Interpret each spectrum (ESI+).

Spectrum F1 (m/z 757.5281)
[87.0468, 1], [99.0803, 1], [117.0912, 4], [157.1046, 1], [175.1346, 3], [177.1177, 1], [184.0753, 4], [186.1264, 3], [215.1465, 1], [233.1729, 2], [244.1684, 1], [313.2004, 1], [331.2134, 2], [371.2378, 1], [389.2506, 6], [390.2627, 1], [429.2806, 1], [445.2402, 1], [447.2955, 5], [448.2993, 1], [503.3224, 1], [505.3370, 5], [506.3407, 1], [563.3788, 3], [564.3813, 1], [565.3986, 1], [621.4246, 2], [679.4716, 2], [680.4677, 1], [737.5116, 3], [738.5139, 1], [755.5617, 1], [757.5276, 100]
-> Small ions: 117.0912 C6H13O2+, 99.0803 C6H11O+. Retention time: 564 s.

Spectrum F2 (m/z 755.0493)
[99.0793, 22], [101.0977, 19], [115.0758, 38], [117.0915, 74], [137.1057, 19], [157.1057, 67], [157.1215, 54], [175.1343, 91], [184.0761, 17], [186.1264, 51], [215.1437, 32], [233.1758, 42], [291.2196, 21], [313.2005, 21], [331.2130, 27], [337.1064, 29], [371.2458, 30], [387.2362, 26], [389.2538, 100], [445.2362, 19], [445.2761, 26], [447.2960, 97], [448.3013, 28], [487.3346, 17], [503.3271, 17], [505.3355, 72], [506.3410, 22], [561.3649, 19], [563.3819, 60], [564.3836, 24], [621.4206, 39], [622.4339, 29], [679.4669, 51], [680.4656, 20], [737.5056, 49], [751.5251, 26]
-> Small ions: 117.0915 C6H13O2+, 115.0758 C6H11O2+. Retention time: 567 s.

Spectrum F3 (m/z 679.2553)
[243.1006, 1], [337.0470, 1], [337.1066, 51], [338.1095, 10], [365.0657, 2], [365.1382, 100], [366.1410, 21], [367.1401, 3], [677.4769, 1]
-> Unknown. Retention time: 591 s.

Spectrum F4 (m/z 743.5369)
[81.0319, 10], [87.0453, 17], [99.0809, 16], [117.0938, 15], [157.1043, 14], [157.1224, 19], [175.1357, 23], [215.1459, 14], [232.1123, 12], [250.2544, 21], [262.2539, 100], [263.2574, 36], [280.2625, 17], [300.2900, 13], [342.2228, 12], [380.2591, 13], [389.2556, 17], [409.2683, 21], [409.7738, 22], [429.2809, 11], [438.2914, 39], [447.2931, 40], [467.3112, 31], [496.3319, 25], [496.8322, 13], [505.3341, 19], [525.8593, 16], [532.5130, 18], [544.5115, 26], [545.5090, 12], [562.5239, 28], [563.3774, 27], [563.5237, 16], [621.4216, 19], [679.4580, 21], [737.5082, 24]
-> Small ions: 157.1224 C9H17O2+, 99.0809 C6H11O+. Retention time: 600 s.

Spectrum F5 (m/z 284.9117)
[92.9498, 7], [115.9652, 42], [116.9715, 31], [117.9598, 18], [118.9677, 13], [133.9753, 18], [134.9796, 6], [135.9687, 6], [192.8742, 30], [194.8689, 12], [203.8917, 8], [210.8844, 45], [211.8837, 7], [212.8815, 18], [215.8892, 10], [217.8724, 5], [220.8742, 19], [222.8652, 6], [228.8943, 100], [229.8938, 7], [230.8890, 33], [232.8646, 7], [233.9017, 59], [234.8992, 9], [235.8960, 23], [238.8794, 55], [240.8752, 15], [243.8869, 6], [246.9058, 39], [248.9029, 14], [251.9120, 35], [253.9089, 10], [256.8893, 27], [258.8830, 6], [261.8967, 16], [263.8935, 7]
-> Likely inorganic or metal-containing ion. Estimated probability 0.80. Retention time: 651 s.

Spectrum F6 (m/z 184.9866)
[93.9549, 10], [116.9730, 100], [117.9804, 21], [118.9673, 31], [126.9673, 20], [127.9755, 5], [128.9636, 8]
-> Likely inorganic or metal-containing ion. Estimated probability 0.80. Retention time: 690 s.

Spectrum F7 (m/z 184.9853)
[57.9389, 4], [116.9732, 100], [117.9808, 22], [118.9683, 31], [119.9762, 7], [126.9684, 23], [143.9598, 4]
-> Likely inorganic or metal-containing ion. Estimated probability 0.80. Retention time: 701 s.

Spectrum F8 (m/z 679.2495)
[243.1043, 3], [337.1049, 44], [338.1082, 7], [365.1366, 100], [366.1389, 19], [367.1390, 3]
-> Candidate ion formulas, none certain: C36H43N2O7S2+ 0.19. Retention time: 717 s.

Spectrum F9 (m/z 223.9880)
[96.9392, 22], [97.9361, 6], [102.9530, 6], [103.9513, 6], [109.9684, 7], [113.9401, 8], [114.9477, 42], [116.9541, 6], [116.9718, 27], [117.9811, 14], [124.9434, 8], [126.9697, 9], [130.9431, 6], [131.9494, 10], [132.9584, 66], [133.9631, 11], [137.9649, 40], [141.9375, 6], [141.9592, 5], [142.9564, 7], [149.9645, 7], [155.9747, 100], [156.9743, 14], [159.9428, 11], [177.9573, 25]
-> Likely inorganic or metal-containing ion. Estimated probability 0.80. Retention time: 729 s.

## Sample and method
Organism: Homo sapiens
Acquired on: maXis
Preparation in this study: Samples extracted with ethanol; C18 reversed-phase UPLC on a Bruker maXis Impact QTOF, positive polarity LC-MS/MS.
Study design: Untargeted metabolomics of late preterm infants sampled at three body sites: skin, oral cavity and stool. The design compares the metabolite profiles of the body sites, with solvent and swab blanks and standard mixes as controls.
Method: C18 RP-UPLC maXis Impact positive mode
Clinical group: healthy late preterm infant
Material: feces
MassIVE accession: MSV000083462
